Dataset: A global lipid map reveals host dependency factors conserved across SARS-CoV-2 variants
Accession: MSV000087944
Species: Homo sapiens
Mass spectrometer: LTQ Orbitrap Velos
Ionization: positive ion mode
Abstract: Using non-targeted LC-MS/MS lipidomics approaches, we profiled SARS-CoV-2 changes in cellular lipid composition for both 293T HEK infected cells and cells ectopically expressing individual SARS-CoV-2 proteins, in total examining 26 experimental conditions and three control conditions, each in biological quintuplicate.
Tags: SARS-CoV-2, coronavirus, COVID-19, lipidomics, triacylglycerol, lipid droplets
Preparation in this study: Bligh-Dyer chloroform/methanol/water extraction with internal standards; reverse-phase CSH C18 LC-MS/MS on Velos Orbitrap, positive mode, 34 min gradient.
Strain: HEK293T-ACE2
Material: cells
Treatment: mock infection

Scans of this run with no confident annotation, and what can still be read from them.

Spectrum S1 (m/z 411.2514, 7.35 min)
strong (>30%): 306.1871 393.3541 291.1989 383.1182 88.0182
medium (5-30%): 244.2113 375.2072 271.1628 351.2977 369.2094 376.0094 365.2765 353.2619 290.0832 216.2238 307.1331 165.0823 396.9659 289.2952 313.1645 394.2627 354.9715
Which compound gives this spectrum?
Ion formula probably C24H36NaO4+. This ion alone may not settle the call. Much of the strong signal is not assigned to this ion.

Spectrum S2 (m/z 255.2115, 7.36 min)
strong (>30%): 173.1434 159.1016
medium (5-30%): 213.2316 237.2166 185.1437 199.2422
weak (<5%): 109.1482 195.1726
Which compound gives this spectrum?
Ion formula C19H27+; adduct and structure open. A better scan would help confirm this. Much of the strong signal is not assigned to this ion.

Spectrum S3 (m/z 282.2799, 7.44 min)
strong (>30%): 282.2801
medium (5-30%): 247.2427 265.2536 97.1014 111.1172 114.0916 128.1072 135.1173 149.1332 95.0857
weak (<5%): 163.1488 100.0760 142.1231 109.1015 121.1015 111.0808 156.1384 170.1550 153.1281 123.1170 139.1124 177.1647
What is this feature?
Precursor loses NH3 to 265.2536, H2O + NH3 to 247.2427. A weak lead: FA 18:1 amide, C18H35NO, [M+H]+. Confidence 0.61.

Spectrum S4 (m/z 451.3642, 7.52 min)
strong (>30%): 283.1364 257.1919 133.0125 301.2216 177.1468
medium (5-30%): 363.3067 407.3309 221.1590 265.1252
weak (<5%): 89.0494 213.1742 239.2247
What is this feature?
Ion formula C24H51O7+; adduct and structure open. This ion alone may not settle the call. Much of the strong signal is not assigned to this ion.

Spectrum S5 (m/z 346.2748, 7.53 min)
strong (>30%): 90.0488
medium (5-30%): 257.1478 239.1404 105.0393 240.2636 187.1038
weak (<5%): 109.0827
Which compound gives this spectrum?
Ion formula probably C22H36NO2+. A better scan would help confirm this. Much of the strong signal is not assigned to this ion.

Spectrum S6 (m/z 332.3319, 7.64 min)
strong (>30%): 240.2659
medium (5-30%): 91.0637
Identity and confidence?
Ion formula C23H42N+; adduct and structure open. Much of the strong signal is not assigned to this ion.

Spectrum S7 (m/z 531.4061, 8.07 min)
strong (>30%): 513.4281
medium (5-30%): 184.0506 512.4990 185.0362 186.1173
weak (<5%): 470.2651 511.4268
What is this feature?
Ion formula probably C33H55O5+. A better scan would help confirm this. Much of the strong signal is not assigned to this ion.

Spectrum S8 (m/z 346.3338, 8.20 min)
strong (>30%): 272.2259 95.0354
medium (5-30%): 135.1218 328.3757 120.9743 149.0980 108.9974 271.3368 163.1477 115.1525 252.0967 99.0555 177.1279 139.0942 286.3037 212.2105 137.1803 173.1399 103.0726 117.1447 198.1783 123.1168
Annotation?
Low-mass fragments fit 123.1168 C9H15+, 99.0555 C4H7N2O+, 95.0354 C3H3N4+. No confident formula. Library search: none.

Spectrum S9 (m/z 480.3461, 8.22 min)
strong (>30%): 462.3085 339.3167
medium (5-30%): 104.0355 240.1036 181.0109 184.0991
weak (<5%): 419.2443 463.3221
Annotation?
Ion formula probably C24H51NO6P+. A better scan would help confirm this.

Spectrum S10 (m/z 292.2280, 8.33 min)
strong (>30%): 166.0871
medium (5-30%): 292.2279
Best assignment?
C18H30NO2+; most likely C18H29NO2 as [M+H]+. No structure assigned. Confidence 0.78.

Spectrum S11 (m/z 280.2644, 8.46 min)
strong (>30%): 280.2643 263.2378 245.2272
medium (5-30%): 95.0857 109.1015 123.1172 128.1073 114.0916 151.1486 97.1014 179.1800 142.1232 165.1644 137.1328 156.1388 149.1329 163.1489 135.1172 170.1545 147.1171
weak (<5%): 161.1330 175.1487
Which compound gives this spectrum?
Precursor loses NH3 to 263.2378, H2O + NH3 to 245.2272. Fragment formulas: 263.2378 C18H31O+, 245.2272 C18H29+, 128.1073 C7H14NO+, 123.1172 C9H15+, 109.1015 C8H13+, 95.0857 C7H11+. Probably FA 18:2 amide, C18H33NO, as [M+H]+. Confidence 0.73.

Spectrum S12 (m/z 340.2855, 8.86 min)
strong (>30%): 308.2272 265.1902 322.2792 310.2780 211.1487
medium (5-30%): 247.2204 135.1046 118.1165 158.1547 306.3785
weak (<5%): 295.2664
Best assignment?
Ion formula probably C20H38NO3+. Much of the strong signal is not assigned to this ion.

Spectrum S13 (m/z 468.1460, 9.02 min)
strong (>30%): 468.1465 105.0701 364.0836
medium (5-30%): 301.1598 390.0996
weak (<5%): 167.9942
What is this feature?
Fragment formulas: 364.0836 C21H18NOS2+, 105.0701 C8H9+. Ion formula probably C29H26NOS2+. Confidence 0.60.

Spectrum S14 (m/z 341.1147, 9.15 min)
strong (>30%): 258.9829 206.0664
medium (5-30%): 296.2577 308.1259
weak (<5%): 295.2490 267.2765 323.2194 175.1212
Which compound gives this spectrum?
Ion formula C19H21N2S2+; adduct and structure open. A better scan would help confirm this. Much of the strong signal is not assigned to this ion.

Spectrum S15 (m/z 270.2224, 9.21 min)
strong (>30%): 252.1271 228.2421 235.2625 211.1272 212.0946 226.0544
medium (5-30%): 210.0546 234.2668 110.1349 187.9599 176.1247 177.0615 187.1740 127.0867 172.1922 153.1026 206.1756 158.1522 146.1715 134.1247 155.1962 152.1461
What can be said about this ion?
No confident formula. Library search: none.

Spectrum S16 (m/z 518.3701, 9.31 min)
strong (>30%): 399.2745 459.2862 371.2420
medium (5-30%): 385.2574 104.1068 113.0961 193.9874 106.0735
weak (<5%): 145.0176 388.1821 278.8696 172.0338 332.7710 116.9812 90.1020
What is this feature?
Low-mass fragments fit 113.0961 C7H13O+, 104.1068 C5H14NO+. Possible markers: 104.1068 (choline). No confident formula. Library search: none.

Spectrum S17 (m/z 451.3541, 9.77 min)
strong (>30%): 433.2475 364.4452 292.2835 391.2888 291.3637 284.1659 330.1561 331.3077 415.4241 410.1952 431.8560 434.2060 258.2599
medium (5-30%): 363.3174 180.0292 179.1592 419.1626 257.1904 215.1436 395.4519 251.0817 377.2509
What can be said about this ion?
Fragment formulas: 215.1436 C15H19O+, 180.0292 C8H6NO4+. Ion formula probably C26H47N2O4+. Much of the strong signal is not assigned to this ion.

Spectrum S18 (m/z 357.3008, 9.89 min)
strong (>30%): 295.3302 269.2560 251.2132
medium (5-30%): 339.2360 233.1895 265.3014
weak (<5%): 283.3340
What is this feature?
Ion formula probably C21H41O4+. A better scan would help confirm this. Much of the strong signal is not assigned to this ion.

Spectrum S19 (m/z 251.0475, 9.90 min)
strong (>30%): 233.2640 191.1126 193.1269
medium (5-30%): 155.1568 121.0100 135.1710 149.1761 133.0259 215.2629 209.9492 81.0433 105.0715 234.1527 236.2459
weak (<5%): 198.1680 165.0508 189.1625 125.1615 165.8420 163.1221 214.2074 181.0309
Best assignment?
Ion formula probably C12H12O4P+. A better scan would help confirm this. Much of the strong signal is not assigned to this ion.

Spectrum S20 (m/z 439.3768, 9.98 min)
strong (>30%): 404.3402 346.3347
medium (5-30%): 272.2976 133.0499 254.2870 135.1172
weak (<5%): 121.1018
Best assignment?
Precursor loses H2O + NH3 to 404.3402. Low-mass fragments fit 135.1172 C10H15+, 133.0499 C5H9O4+. No confident formula. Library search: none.

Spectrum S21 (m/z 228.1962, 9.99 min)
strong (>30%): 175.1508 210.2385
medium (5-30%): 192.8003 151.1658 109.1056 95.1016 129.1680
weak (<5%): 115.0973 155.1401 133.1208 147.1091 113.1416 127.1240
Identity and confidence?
Ion formula probably C13H26NO2+. Much of the strong signal is not assigned to this ion.

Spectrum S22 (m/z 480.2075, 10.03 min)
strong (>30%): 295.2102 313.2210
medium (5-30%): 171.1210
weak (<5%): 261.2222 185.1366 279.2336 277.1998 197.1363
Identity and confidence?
Ion formula probably C25H38NO2S3+. Confidence 0.58.
